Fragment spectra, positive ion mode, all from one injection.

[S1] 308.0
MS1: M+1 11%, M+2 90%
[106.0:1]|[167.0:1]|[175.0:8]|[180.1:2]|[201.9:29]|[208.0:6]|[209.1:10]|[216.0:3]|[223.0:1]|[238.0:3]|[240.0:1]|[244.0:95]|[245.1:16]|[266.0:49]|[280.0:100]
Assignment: Likely inorganic or metal-containing ion. This scan alone may not settle the call. Observed at 5.8 min. Energy setting: 35.

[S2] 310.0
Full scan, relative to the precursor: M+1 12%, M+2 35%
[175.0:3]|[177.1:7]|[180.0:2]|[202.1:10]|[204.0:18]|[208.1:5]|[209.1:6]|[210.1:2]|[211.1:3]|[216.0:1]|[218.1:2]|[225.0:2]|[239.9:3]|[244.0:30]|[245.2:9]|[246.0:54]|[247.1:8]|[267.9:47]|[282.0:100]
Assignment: Likely inorganic or metal-containing ion. This scan alone may not settle the call. Observed at 5.9 min. Energy setting: 35.

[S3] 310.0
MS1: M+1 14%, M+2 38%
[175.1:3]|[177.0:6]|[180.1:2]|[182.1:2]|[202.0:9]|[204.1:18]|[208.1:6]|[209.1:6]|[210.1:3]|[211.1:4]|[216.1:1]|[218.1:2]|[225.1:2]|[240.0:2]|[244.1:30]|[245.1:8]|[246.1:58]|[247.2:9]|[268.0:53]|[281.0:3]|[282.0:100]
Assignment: Likely inorganic or metal-containing ion. This scan alone may not settle the call. Observed at 5.8 min. Energy setting: 35.

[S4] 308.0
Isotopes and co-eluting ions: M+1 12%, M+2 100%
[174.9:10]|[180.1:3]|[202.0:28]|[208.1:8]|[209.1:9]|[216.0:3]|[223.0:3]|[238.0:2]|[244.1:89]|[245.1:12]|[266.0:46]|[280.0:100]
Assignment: Likely inorganic or metal-containing ion. This scan alone may not settle the call. Observed at 5.8 min. Energy setting: 35.

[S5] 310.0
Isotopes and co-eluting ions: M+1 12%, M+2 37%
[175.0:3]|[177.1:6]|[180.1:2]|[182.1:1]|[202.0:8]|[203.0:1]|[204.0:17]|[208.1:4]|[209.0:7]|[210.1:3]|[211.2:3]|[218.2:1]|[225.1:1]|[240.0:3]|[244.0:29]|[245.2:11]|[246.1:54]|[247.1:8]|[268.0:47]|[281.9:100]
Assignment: Likely inorganic or metal-containing ion. This scan alone may not settle the call. Observed at 5.7 min. Energy setting: 35.

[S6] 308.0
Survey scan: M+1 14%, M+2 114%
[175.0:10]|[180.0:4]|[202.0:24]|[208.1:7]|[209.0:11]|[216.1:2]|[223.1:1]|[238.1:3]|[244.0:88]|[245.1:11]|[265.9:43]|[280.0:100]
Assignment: Likely inorganic or metal-containing ion. This scan alone may not settle the call. Observed at 5.7 min. Energy setting: 35.

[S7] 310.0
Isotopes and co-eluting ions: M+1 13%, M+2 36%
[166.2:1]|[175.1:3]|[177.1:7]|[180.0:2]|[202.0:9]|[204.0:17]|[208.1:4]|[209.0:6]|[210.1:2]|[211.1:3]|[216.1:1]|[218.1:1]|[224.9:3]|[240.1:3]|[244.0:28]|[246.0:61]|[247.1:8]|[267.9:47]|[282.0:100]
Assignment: Likely inorganic or metal-containing ion. This scan alone may not settle the call. Observed at 5.8 min. Energy setting: 35.

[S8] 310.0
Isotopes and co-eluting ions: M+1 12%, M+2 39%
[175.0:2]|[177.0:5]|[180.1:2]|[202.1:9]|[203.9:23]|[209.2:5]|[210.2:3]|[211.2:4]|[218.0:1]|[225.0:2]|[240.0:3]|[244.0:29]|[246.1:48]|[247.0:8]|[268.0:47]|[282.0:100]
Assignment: Likely inorganic or metal-containing ion. This scan alone may not settle the call. Observed at 5.9 min. Energy setting: 35.

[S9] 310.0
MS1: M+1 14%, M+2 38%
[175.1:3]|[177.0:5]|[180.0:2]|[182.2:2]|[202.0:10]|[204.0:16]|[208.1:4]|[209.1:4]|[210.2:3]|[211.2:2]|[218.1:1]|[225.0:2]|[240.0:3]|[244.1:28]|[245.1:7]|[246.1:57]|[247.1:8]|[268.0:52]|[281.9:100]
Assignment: Likely inorganic or metal-containing ion. This scan alone may not settle the call. Observed at 5.7 min. Energy setting: 35.

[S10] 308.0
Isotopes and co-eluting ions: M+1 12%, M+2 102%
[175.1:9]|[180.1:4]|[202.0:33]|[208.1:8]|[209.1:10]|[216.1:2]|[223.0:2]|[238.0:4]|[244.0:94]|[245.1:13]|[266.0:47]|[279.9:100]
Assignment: Likely inorganic or metal-containing ion. This scan alone may not settle the call. Observed at 5.8 min. Energy setting: 35.

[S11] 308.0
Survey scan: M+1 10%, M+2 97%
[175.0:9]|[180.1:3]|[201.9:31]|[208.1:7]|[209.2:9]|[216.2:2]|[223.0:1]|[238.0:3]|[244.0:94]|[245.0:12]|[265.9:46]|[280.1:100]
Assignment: Likely inorganic or metal-containing ion. This scan alone may not settle the call. Observed at 5.9 min. Energy setting: 35.

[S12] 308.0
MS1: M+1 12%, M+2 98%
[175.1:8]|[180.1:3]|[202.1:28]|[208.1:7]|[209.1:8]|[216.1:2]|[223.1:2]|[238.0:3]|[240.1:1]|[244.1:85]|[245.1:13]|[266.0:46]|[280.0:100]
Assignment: Likely inorganic or metal-containing ion. This scan alone may not settle the call. Observed at 5.9 min. Energy setting: 35.

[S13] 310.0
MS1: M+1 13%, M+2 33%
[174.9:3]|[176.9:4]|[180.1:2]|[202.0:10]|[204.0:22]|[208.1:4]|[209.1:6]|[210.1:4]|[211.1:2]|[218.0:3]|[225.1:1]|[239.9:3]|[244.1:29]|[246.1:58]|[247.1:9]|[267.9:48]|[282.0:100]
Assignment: Likely inorganic or metal-containing ion. This scan alone may not settle the call. Observed at 5.7 min. Energy setting: 35.

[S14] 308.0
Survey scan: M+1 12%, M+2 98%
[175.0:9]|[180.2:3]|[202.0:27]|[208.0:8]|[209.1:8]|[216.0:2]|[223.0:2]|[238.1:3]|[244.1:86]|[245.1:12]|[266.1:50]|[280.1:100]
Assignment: Likely inorganic or metal-containing ion. This scan alone may not settle the call. Observed at 5.8 min. Energy setting: 35.

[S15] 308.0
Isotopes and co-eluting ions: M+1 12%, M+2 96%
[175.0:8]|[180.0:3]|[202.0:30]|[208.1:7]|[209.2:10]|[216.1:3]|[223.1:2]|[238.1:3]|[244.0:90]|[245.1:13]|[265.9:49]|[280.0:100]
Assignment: Likely inorganic or metal-containing ion. Observed at 5.7 min. Energy setting: 35.

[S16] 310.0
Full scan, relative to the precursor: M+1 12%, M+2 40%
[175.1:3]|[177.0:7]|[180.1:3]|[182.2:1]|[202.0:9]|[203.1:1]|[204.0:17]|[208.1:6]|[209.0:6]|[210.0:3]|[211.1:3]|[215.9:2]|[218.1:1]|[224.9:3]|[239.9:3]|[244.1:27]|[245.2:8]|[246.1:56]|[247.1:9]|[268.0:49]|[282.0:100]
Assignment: Likely inorganic or metal-containing ion. This scan alone may not settle the call. Observed at 5.9 min. Energy setting: 35.

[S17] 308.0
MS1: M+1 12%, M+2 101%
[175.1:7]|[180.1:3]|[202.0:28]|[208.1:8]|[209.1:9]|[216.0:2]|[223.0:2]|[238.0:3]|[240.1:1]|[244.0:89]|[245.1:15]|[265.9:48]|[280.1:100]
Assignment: Likely inorganic or metal-containing ion. This scan alone may not settle the call. Observed at 5.7 min. Energy setting: 35.

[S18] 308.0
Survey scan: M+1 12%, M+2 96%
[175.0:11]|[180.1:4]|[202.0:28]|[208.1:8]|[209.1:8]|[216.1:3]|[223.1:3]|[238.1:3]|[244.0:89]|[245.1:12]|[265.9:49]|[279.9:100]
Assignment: Likely inorganic or metal-containing ion. Observed at 5.7 min. Energy setting: 35.

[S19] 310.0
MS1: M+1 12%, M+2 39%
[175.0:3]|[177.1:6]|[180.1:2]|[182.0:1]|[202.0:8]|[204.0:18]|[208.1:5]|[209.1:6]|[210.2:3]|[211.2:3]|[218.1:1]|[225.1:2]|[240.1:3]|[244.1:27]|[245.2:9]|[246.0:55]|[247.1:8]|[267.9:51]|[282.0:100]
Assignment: Likely inorganic or metal-containing ion. This scan alone may not settle the call. Observed at 5.7 min. Energy setting: 35.

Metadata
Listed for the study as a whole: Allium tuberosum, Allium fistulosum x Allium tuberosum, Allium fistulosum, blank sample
MS platform: LTQ-FT (Thermo Fisher Scientific)
Run details: tissue: leaf; cultivar: Nakamidori; organism: Allium fistulosum x Allium tuberosum
Title: Comaparaive metabolite analysis of three Allium species
Accession: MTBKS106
